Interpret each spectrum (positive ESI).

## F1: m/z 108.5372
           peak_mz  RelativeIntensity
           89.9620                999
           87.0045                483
Reads as inorganic or metal-containing ion. This scan alone may not settle the call. Confidence 0.78. Observed at 10.0 min.

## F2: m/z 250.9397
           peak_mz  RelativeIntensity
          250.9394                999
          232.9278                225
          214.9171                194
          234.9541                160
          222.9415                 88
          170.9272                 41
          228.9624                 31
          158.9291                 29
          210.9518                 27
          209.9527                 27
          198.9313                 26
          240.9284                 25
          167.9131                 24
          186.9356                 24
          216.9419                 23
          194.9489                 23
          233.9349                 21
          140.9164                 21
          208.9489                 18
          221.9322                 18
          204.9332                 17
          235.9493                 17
Reads as inorganic or metal-containing ion. Confidence 0.80. Observed at 10.0 min.

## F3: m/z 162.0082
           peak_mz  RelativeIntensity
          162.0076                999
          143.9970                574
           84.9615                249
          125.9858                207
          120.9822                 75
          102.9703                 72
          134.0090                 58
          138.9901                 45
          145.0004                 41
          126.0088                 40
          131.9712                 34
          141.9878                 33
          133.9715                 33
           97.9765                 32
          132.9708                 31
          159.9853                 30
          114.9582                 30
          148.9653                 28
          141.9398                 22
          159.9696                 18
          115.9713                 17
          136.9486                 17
Reads as inorganic or metal-containing ion. Confidence 0.80. Observed at 10.0 min.

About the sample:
Instrument: maXis
Preparation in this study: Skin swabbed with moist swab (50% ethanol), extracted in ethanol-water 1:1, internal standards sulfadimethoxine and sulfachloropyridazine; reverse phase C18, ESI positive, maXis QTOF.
Method: C18 reverse phase, ESI positive, maXis
Run type: pooled QC
Data set: Shiseido skin samples
